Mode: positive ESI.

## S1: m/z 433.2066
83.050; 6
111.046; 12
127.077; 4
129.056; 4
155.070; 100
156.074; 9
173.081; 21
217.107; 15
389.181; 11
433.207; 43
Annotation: Tentatively 1,4,7,14,17,20-hexaoxacyclohexacosane-8,13,21,26-tetrone, O=C1CCCCC(=O)OCCOCCOC(=O)CCCCC(=O)OCCOCCO1 (C20H32O10, [M+H]+). Class: Carboxylic acids and derivatives. Elutes at 1.7 min.
Fragment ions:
  83.050 C5H7O+
  173.081 C8H13O4+
  217.107 C10H17O5+
  389.181 C18H29O9+ loss of C2H4O
  433.207 C20H33O10+ (precursor)
Candidates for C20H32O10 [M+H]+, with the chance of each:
  1,4,7,14,17,20-hexaoxacyclohexacosane-8,13,21,26-tetrone, O=C1CCCCC(=O)OCCOCCOC(=O)CCCCC(=O)OCCOCCO1 0.67
  other 0.33

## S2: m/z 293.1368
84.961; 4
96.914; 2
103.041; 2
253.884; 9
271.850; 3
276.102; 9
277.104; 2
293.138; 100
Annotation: Tentative composition C15H18N4NaO+. This ion alone may not settle the call. Elutes at 1.7 min.

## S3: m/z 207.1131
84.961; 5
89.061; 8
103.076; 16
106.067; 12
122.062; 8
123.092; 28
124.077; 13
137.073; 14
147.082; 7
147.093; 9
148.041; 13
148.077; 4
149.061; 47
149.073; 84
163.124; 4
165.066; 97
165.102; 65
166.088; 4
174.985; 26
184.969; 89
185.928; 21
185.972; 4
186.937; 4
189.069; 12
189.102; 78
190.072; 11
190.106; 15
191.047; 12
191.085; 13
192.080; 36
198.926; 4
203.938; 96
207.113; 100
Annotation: Ion formula C11H15N2O2+; adduct and structure open. This scan alone may not settle the call. Much of the strong signal is not assigned to this ion. Elutes at 1.7 min.

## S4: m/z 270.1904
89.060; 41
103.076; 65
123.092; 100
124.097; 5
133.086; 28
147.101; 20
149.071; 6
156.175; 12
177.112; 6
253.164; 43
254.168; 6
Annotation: Ion formula C11H28NO6+; adduct and structure open. Class: Organooxygen compounds. Elutes at 1.8 min.
Fragment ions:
  89.060 C4H9O2+ loss of C7H19NO4
  103.076 C5H11O2+ loss of C6H17NO4
  147.101 C7H15O3+ loss of C4H13NO3
  156.175 C10H22N+ loss of CH6O6
  177.112 C8H17O4+ loss of C3H11NO2
  253.164 C11H25O6+ loss of NH3

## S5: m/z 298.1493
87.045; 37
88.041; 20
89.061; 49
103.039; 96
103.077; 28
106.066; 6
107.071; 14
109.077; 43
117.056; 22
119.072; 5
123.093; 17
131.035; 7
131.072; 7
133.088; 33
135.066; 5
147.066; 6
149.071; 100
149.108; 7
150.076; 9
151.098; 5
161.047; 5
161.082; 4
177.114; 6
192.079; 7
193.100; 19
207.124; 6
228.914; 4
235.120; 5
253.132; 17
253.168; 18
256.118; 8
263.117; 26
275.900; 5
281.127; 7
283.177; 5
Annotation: Tentative composition C11H24NO8+. This ion alone may not settle the call. Elutes at 1.8 min.
Fragment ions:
  87.045 C4H7O2+
  89.061 C4H9O2+
  103.039 C4H7O3+ loss of C7H17NO5
  107.071 C4H11O3+ loss of C7H13NO5
  117.056 C5H9O3+ loss of C6H15NO5
  119.072 C5H11O3+ loss of C6H13NO5
  131.035 C5H7O4+ loss of C6H17NO4
  131.072 C6H11O3+ loss of C5H13NO5
  135.066 C5H11O4+ loss of C6H13NO4
  147.066 C6H11O4+ loss of C5H13NO4
  161.082 C7H13O4+ loss of C4H11NO4
  207.124 C9H19O5+ loss of C2H5NO3
  235.120 C10H19O6+ loss of CH5NO2

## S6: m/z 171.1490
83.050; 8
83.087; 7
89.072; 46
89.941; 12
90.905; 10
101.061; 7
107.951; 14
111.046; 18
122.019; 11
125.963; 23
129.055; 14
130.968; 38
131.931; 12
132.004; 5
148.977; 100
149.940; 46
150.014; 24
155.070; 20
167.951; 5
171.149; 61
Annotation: Tentative composition C9H19N2O+. This spectrum alone may not be enough to confirm it. Much of the strong signal is not assigned to this ion. Elutes at 1.8 min.

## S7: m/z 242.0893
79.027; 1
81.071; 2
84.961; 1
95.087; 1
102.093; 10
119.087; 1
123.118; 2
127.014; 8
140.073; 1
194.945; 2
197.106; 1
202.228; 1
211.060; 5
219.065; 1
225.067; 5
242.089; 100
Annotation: Ion formula C11H13N3NaO2+; adduct and structure open. This ion alone may not settle the call. Elutes at 1.8 min.

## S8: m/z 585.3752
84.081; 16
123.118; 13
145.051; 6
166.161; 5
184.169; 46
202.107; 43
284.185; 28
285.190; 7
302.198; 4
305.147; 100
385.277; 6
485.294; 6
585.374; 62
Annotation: Tentative composition C30H53N2O9+. This scan alone may not settle the call. Elutes at 1.8 min.
Fragment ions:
  84.081 C5H10N+
  184.169 C11H22NO+
  202.107 C9H16NO4+
  284.185 C15H26NO4+
  302.198 C15H28NO5+
  485.294 C29H41O6+ loss of CH12N2O3
  585.374 C30H53N2O9+ (precursor)

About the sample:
Organism or sample type: Homo sapiens
MS platform: Q Exactive
Preparation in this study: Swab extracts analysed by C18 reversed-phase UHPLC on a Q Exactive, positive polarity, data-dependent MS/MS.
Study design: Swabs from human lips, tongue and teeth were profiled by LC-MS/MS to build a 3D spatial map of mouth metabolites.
Method: C18 RP-UHPLC, Q Exactive, positive mode
Material: mouth swab
Data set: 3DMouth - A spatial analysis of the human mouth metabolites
Keywords: Human, Swab, Mouth, Teeth
